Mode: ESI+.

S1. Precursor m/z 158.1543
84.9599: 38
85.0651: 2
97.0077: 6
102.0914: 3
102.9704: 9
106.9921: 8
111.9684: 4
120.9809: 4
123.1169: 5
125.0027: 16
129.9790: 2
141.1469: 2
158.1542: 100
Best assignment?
Ion formula probably C9H20NO+. RT 0.3 min.

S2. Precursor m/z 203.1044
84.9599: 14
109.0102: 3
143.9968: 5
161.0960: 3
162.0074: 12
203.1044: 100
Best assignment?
The ion is C11H16NaO2+. This ion alone may not settle the call. RT 3.8 min.

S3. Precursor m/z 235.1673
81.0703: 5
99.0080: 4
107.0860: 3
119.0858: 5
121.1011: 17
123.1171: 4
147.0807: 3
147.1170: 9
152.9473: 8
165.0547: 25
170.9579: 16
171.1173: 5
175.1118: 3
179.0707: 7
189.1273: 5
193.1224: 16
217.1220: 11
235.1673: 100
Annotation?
The ion is C13H24NaO2+. This ion alone may not settle the call. RT 3.8 min.

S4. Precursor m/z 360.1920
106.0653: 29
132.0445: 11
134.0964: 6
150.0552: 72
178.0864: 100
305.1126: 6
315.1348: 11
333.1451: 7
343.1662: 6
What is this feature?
[M+NH4]+ of C19H22N2O4, probably CCOC(=O)Nc1ccc(Cc2ccc(NC(=O)OCC)cc2)cc1. Likely class: Benzene and substituted derivatives. RT 4.5 min.
Annotated peaks: 106.0653: C7H8N+ | 132.0445: C8H6NO+ | 134.0964: C9H12N+ | 150.0552: C8H8NO2+ | 178.0864: C10H12NO2+ (*Cc1ccc(NC(=O)OCC)cc1) | 315.1348: C17H19N2O4+ (C2H7N lost) | 343.1662: C19H23N2O4+ (NH3 lost)
Ranked candidates for C19H22N2O4 [M+NH4]+: CCOC(=O)Nc1ccc(Cc2ccc(NC(=O)OCC)cc2)cc1, p=0.72 | none of these, p=0.28

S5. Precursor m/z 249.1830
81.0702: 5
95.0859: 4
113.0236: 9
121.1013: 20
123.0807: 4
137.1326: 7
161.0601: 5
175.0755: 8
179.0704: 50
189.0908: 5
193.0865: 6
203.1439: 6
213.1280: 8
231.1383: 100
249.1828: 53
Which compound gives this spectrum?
The ion is C14H26NaO2+. This ion alone may not settle the call. RT 4.5 min.

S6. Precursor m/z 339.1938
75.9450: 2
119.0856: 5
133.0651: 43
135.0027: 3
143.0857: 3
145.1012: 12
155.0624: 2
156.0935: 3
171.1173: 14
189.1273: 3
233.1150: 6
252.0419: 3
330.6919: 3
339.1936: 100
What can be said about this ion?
Likely formula C20H28O3 ([M+Na]+, ion C20H28NaO3+). Likely class: Prenol lipids. This ion alone may not settle the call. RT 4.6 min.
Annotated peaks: 119.0856: C9H11+ | 133.0651: C9H9O+ | 143.0857: C11H11+ | 145.1012: C11H13+ | 171.1173: C13H15+ | 189.1273: C13H17O+ | 233.1150: C12H18NaO3+ | 339.1936: C20H28NaO3+ (precursor)

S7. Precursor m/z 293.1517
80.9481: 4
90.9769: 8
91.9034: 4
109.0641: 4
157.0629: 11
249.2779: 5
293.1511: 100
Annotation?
The ion is C18H22NaO2+. This ion alone may not settle the call. RT 4.6 min.

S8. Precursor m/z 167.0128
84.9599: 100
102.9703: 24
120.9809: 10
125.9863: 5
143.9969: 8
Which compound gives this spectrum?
Likely inorganic or metal-containing ion. RT 4.7 min.

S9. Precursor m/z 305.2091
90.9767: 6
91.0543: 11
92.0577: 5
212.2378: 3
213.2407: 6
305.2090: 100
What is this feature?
The ion is C17H30NaO3+. This ion alone may not settle the call. RT 5.1 min.

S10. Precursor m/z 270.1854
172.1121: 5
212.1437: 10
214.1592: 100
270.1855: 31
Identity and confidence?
Likely formula C18H23NO ([M+H]+, ion C18H24NO+). Likely class: Indoles and derivatives. RT 5.6 min.
Annotated peaks: 172.1121: C12H14N+ (C6H10O lost) | 212.1437: C15H18N+ (C3H6O lost) | 214.1592: C15H20N+ (C3H4O lost) | 270.1855: C18H24NO+ (precursor)

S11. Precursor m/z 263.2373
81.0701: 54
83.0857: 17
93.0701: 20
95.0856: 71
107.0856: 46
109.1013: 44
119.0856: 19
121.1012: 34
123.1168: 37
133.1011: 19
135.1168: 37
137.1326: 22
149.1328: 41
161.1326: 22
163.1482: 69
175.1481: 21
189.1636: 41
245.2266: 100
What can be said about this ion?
A weak lead: FA 18:2, C18H32O2, [M+H-H2O]+. RT 7.0 min.
Annotated peaks: 81.0701: C6H9+ | 83.0857: C6H11+ | 93.0701: C7H9+ | 95.0856: C7H11+ | 107.0856: C8H11+ | 109.1013: C8H13+ | 119.0856: C9H11+ | 121.1012: C9H13+ | 123.1168: C9H15+ | 133.1011: C10H13+ | 135.1168: C10H15+ | 137.1326: C10H17+ | 149.1328: C11H17+ | 161.1326: C12H17+ | 163.1482: C12H19+ | 175.1481: C13H19+ (C5H12O lost) | 189.1636: C14H21+ (C4H10O lost) | 245.2266: C18H29+ (H2O lost)

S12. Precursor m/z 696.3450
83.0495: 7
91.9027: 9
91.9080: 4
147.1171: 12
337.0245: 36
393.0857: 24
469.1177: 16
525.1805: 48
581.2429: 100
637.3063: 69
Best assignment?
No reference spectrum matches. No formula scored well. Small ions: 147.1171 C11H15+, 83.0495 C5H7O+. RT 7.3 min.

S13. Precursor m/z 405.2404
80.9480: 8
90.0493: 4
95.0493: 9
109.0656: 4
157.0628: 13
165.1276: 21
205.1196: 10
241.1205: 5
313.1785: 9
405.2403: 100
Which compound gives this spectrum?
Ion formula probably C25H34NaO3+. This ion alone may not settle the call. RT 7.4 min.
Annotated peaks: 95.0493: C6H7O+ | 109.0656: C7H9O+ | 157.0628: C9H10NaO+ | 165.1276: C11H17O+ | 205.1196: C11H18NaO2+ | 241.1205: C14H18NaO2+ | 313.1785: C18H26NaO3+ (C7H8 lost) | 405.2403: C25H34NaO3+ (precursor)

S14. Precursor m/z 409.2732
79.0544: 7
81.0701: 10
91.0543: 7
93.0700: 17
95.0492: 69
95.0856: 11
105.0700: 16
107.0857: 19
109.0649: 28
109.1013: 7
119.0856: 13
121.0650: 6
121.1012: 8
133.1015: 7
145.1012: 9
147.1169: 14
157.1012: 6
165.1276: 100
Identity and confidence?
Ion formula probably C27H37O3+. RT 7.7 min.
Annotated peaks: 79.0544: C6H7+ | 81.0701: C6H9+ | 91.0543: C7H7+ | 93.0700: C7H9+ | 95.0492: C6H7O+ | 95.0856: C7H11+ | 105.0700: C8H9+ | 107.0857: C8H11+ | 109.0649: C7H9O+ | 109.1013: C8H13+ | 119.0856: C9H11+ | 121.0650: C8H9O+ | 121.1012: C9H13+ | 133.1015: C10H13+ | 145.1012: C11H13+ | 147.1169: C11H15+ | 157.1012: C12H13+ | 165.1276: C11H17O+

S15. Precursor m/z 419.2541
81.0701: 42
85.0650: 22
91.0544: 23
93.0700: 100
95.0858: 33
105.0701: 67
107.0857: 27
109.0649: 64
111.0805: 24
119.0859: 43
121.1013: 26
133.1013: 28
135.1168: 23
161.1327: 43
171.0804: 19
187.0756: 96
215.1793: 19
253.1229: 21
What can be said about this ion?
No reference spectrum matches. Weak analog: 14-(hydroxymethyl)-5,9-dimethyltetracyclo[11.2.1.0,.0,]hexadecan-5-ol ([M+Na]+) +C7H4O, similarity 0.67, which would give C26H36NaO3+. Ranked ion formulas (unconfirmed): C19H41NaO6P+ 0.16. Small ions: 161.1327 C12H17+, 135.1168 C10H15+, 133.1013 C10H13+, 121.1013 C9H13+, 119.0859 C9H11+, 111.0805 C7H11O+, 109.0649 C7H9O+, 107.0857 C8H11+, 105.0701 C8H9+, 95.0858 C7H11+, 93.0700 C7H9+, 91.0544 C7H7+, 85.0650 C5H9O+, 81.0701 C6H9+. RT 7.8 min.

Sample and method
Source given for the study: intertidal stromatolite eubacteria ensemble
Instrument: Q Exactive
Preparation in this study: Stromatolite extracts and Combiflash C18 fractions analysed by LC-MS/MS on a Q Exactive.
Sample metadata: setting: intertidal pool
Project: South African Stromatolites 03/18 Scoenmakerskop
